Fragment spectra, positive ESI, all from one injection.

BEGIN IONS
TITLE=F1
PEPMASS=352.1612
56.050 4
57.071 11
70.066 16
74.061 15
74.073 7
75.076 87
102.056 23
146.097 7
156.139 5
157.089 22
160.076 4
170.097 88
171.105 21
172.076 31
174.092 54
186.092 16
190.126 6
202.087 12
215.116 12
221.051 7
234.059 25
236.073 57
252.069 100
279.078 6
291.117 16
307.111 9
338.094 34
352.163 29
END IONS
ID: Low-mass fragments fit 146.097 C10H12N+, 102.056 C4H8NO2+, 74.061 C3H8NO+, 70.066 C4H8N+, 57.071 C4H9+. It comes off at 687 s.

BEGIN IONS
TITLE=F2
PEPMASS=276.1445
59.050 57 C3H7O+
69.071 9 C5H9+
83.086 17 C6H11+ (loss of C6H11NO6)
97.066 16 C6H9O+ (loss of C6H13NO5)
99.045 9 C5H7O2+ (loss of C7H15NO4)
99.081 12 C6H11O+ (loss of C6H11NO5)
101.061 18 C5H9O2+ (loss of C7H13NO4)
111.081 42 C7H11O+ (loss of C5H11NO5)
113.060 21 C6H9O2+ (loss of C6H13NO4)
115.076 17 C6H11O2+ (loss of C6H11NO4)
123.081 9 C8H11O+ (loss of C4H11NO5)
125.096 10 C8H13O+ (loss of C4H9NO5)
127.076 17 C7H11O2+ (loss of C5H11NO4)
131.071 100 C6H11O3+ (loss of C6H11NO3)
147.117 12 C11H15+ (loss of CH7NO6)
151.112 16 C10H15O+ (loss of C2H7NO5)
153.091 11 C9H13O2+ (loss of C3H9NO4)
157.050 16 C7H9O4+ (loss of C5H13NO2)
170.097 12
171.103 37
172.099 8
174.092 15
195.138 20
203.094 13
241.144 8
258.098 14
259.155 11
261.057 76
END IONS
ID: Tentative composition C12H22NO6+. It comes off at 687 s.

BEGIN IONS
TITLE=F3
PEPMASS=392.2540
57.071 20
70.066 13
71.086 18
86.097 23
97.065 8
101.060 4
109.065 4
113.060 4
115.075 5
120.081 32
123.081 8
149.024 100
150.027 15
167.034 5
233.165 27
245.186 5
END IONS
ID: Low-mass fragments fit 123.081 C8H11O+, 120.081 C8H10N+, 97.065 C6H9O+, 86.097 C5H12N+, 71.086 C5H11+, 70.066 C4H8N+, 57.071 C4H9+. Ranked ion formulas (unconfirmed): C21H34N3O4+ (score 0.14, explains 91%). It comes off at 687 s.

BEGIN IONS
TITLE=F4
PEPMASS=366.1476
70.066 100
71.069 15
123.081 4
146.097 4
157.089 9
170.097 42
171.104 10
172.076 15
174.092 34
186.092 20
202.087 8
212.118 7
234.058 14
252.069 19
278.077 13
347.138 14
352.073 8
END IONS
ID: Low-mass fragments fit 70.066 C4H8N+. Ranked ion formulas (unconfirmed): C17H24N3O4S+ (score 0.14, explains 69%). It comes off at 687 s.

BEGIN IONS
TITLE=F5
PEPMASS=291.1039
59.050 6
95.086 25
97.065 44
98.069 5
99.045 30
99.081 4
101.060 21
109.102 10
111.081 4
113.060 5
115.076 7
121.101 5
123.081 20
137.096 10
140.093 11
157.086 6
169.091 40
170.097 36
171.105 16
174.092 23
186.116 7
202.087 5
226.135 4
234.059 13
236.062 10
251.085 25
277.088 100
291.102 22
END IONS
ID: Low-mass fragments fit 121.101 C9H13+, 115.076 C6H11O2+, 109.102 C8H13+, 101.060 C5H9O2+, 99.045 C5H7O2+, 97.065 C6H9O+, 95.086 C7H11+, 59.050 C3H7O+. It comes off at 687 s.

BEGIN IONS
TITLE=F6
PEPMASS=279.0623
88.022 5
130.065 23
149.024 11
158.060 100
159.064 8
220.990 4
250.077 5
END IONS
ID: Ranked ion formulas (unconfirmed): C13H15N2OS2+ (score 0.81, explains 62%); C12H11N2O6+ (score 0.15, explains 51%). If right, neutral C13H14N2OS2, [M+H]+. Under C13H15N2OS2+: main product ions: 158.060 C10H8NO+, 130.065 C9H8N+, 88.022 C3H6NS+. It comes off at 687 s.

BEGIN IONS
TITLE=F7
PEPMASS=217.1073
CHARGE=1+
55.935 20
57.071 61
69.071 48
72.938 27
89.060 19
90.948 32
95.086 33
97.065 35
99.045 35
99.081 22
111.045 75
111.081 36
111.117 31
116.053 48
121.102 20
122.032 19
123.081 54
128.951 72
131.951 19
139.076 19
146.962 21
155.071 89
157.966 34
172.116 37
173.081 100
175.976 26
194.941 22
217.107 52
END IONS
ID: Low-mass fragments fit 123.081 C8H11O+, 111.117 C8H15+, 111.081 C7H11O+, 111.045 C6H7O2+, 99.081 C6H11O+, 99.045 C5H7O2+, 97.065 C6H9O+, 95.086 C7H11+, 89.060 C4H9O2+, 69.071 C5H9+, 57.071 C4H9+. It comes off at 687 s.

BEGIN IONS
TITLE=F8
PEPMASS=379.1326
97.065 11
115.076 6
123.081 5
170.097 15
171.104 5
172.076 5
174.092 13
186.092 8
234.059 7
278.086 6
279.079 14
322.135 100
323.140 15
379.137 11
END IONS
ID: Low-mass fragments fit 115.076 C6H11O2+, 97.065 C6H9O+. It comes off at 688 s.

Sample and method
Source given for the study: environmental samples
Study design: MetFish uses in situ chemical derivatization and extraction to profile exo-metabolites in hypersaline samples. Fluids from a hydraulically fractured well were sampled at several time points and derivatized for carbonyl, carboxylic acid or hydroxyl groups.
Material: fracking fluid
Method: amino acid targeted analysis
Title: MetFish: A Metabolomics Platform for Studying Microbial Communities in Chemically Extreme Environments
